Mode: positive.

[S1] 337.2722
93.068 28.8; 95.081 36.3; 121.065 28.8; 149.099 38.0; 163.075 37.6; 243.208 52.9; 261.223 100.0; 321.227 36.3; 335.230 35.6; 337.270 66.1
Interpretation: Ion formula probably C21H37O3+. Eluted at 6.2 min.

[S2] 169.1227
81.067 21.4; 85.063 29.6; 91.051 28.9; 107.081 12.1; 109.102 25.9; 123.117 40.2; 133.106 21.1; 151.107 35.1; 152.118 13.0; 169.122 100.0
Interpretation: The ion is C10H17O2+. Eluted at 6.2 min.

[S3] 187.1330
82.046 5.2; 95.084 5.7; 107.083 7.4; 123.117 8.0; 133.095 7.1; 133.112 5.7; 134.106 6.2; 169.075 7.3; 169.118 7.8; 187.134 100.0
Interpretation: Ion formula probably C10H19O3+. Eluted at 6.2 min.

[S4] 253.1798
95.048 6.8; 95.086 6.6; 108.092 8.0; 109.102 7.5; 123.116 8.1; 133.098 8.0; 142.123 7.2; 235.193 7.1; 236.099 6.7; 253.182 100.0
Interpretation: Ion formula probably C15H25O3+. Eluted at 6.2 min.

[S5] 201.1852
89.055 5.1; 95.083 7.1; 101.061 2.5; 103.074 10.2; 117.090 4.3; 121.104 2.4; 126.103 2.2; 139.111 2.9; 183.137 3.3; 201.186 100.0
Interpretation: Ion formula probably C12H25O2+. Eluted at 6.2 min.

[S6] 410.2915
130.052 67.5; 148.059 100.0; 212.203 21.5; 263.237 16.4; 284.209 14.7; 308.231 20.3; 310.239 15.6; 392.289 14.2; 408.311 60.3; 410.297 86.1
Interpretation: Unknown. Eluted at 6.3 min.

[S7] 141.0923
81.073 7.4; 95.086 100.0 (C7H11+ loss of CH2O2); 96.089 14.8; 97.038 9.4; 97.067 14.6; 113.100 8.1; 123.008 16.2; 123.082 12.1 (C8H11O+ loss of H2O); 124.077 5.2; 141.090 23.0 (C8H13O2+ precursor)
Interpretation: Likely formula C8H12O2 ([M+H]+, ion C8H13O2+). Eluted at 6.3 min.

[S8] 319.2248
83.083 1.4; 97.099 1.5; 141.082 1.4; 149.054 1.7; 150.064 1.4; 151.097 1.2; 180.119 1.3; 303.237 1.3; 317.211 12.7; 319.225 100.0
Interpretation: Ion formula probably C18H32NaO3+. This ion alone may not settle the call. Eluted at 6.3 min.

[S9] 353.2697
135.113 12.2; 157.120 21.5; 161.132 16.3 (C12H17+ loss of C9H20O4); 179.144 50.0 (C12H19O+ loss of C9H18O3); 259.214 13.2; 277.216 100.0 (C18H29O2+ loss of C3H8O2); 278.215 42.7; 335.262 97.9 (C21H35O3+ loss of H2O); 336.248 22.9; 351.258 11.6
Interpretation: Ion formula probably C21H37O4+. Eluted at 6.3 min.

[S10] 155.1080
81.066 7.4; 95.071 6.5; 103.056 6.7; 109.059 7.3; 109.101 100.0 (C8H13+ loss of CH2O2); 110.097 6.7; 111.085 15.5; 119.089 20.9; 128.053 8.2; 155.108 29.1 (C9H15O2+ precursor)
Interpretation: Ion formula probably C9H15O2+. A better scan would help confirm this. Eluted at 6.3 min.

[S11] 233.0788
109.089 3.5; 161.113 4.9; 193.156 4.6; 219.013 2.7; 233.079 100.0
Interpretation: Ion formula probably C11H14NaO4+. This ion alone may not settle the call. Eluted at 6.3 min.

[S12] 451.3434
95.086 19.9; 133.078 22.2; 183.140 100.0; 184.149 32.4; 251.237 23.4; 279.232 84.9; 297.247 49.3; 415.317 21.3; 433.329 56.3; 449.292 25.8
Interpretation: Fragments with one fitting formula: 95.086 C7H11+. Eluted at 6.4 min.

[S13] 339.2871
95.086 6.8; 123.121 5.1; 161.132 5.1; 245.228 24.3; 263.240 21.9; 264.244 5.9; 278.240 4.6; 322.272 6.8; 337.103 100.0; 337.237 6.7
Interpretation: The ion is C21H39O3+. A better scan would help confirm this. Eluted at 6.4 min.

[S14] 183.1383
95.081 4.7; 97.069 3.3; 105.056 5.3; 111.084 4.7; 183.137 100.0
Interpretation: The ion is C11H19O2+. A better scan would help confirm this. Eluted at 6.4 min.

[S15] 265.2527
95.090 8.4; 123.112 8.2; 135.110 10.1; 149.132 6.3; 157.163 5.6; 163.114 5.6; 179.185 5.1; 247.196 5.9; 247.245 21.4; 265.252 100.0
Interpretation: Ion formula probably C18H33O+. Eluted at 6.5 min.

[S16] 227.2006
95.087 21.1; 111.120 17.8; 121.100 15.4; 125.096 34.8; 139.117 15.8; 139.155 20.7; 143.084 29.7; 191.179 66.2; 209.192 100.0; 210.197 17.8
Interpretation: The ion is C14H27O2+. Eluted at 6.5 min.

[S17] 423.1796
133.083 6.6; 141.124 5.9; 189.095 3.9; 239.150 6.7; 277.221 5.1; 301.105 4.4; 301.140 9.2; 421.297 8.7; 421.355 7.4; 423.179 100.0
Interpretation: Ion formula probably C23H28NaO6+. A better scan would help confirm this. Eluted at 6.5 min.

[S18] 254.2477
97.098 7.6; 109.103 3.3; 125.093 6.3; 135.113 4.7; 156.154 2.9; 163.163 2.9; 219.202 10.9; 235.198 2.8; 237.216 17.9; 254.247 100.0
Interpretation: The ion is C16H32NO+. A better scan would help confirm this. Eluted at 6.5 min.

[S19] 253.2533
95.088 9.1; 97.102 6.0 (C7H13+ loss of C10H20O); 109.101 9.3 (C8H13+ loss of C9H20O); 141.127 23.3 (C9H17O+ loss of C8H16); 165.164 3.7 (C12H21+ loss of C5H12O); 193.192 5.2; 235.217 5.3; 235.249 4.9; 237.226 3.8; 253.253 100.0 (C17H33O+ precursor)
Interpretation: Ion formula probably C17H33O+. A better scan would help confirm this. Eluted at 6.6 min.

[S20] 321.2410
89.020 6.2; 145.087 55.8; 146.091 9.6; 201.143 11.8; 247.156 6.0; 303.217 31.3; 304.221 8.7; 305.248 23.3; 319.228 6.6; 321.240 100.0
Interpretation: Ion formula probably C20H33O3+. A better scan would help confirm this. Eluted at 6.7 min.

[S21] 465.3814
89.063 11.8; 133.085 46.1; 177.114 45.7; 221.124 10.7; 239.147 12.5 (C10H23O6+); 277.218 17.5; 283.175 85.6 (C12H27O7+ loss of C13H26); 284.184 15.5; 421.326 12.4; 465.377 100.0 (C25H53O7+ precursor)
Interpretation: Ion formula probably C25H53O7+. A better scan would help confirm this. Eluted at 6.8 min.
Candidates for C25H52O7 [M+H]+, with the chance of each: CCCCCCCCCCCCCOCCOCCOCCOCCOCCOCCO, p=0.27; CC(C)CCCCCCCCCCOCCOCCOCCOCCOCCOCCO, p=0.05; CCCCCCCCC(CCCC)OCCOCCOCCOCCOCCOCCO, p=0.04; CCCCCCC(CCCCC)COCCOCCOCCOCCOCCOCCO, p=0.03; CCCCCCCOCCOCCOCCOCCOCCOCCOCCCCCC, p=0.03; not listed, p=0.58

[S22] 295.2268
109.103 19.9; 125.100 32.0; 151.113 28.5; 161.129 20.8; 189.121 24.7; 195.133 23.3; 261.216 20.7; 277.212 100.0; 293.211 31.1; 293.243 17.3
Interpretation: Fragments with one fitting formula: 151.113 C10H15O+, 109.103 C8H13+. Eluted at 6.8 min.

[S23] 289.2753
89.059 12.7; 107.051 15.5; 107.070 100.0 (C4H11O3+ loss of C13H26); 108.076 7.7; 113.137 9.1; 153.092 8.2; 193.128 7.9; 242.148 11.6; 242.181 9.7; 273.181 12.3
Interpretation: Likely formula C17H36O3 ([M+H]+, ion C17H37O3+). A better scan would help confirm this. Eluted at 6.9 min.
Candidates for C17H36O3 [M+H]+, with the chance of each: 2-(2-tridecoxyethoxy)ethanol, CCCCCCCCCCCCCOCCOCCO, p=0.10; not listed, p=0.90

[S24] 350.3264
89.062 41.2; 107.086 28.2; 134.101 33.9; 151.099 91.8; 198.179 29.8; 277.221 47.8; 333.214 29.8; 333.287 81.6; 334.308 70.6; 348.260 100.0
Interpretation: Ion formula probably C19H44NO4+. A better scan would help confirm this. Some main peaks are unassigned, so the spectrum may be mixed. Eluted at 6.9 min.

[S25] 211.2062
81.072 12.8; 95.086 89.9 (C7H11+ loss of C7H16O); 96.090 19.0; 105.034 30.5; 109.102 33.4 (C8H13+ loss of C6H14O); 111.117 10.9 (C8H15+ loss of C6H12O); 123.117 26.5 (C9H15+ loss of C5H12O); 149.060 100.0; 193.196 12.5 (C14H25+ loss of H2O); 211.207 29.7 (C14H27O+ precursor)
Interpretation: Likely formula C14H28O2 ([M+H-H2O]+, ion C14H27O+). A better scan would help confirm this. Eluted at 6.9 min.
Candidates for C14H28O2 [M+H-H2O]+, with the chance of each: Myristic acid, CCCCCCCCCCCCCC(=O)O, p=0.22; Dodecyl acetate, CCCCCCCCCCCCOC(C)=O, p=0.03; not listed, p=0.75

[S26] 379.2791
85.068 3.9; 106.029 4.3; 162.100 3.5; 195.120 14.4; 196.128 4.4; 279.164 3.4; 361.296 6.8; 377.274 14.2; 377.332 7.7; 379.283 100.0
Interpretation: The ion is C21H40NaO4+. This ion alone may not settle the call. Eluted at 6.9 min.

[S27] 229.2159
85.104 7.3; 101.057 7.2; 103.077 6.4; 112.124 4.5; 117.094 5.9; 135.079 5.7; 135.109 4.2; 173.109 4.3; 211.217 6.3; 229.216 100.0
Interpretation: The ion is C14H29O2+. A better scan would help confirm this. Eluted at 7.0 min.

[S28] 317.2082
105.037 9.4; 149.013 4.1; 149.060 37.2 (C9H9O2+ loss of C11H20O); 150.064 11.5; 181.116 3.2; 207.130 3.1; 270.236 2.2; 283.180 2.1; 315.177 2.1; 317.208 100.0 (C20H29O3+ precursor)
Interpretation: Ion formula probably C20H29O3+. A better scan would help confirm this. Eluted at 7.0 min.

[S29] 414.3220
102.043 3.4; 102.058 10.0; 130.051 68.9 (C5H8NO3+); 148.061 100.0 (C5H10NO4+); 249.246 4.3; 267.269 9.3 (C18H35O+ loss of C5H9NO4); 268.270 4.2; 277.211 3.6; 396.295 7.6; 414.324 90.2 (C23H44NO5+ precursor)
Interpretation: [M+H]+ of C23H43NO5; probably Glu-C18:0, CCCCCCCCCCCCCCCCCC(=O)NC(CCC(=O)O)C(=O)O or a near isomer. Likely class: Carboxylic acids and derivatives. Eluted at 7.0 min.
Candidates for C23H43NO5 [M+H]+, with the chance of each: Glu-C18:0, CCCCCCCCCCCCCCCCCC(=O)NC(CCC(=O)O)C(=O)O, p=0.86; not listed, p=0.14

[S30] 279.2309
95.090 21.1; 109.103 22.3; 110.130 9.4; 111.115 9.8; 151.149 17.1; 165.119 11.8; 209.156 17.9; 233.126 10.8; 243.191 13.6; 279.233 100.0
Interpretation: Ion formula probably C18H31O2+. A better scan would help confirm this. Eluted at 7.1 min.

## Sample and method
Sample origin: Homo sapiens
Mass spectrometer: maXis
Study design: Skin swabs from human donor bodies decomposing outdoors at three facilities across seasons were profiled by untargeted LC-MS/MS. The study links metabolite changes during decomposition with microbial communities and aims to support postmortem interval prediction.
Sample: clinical group: deceased; extract: 80% methanol; method: reverse phase C18, positive ESI, maXis II; treatment: decomposition of donor body outdoors; material: skin swab
Dataset: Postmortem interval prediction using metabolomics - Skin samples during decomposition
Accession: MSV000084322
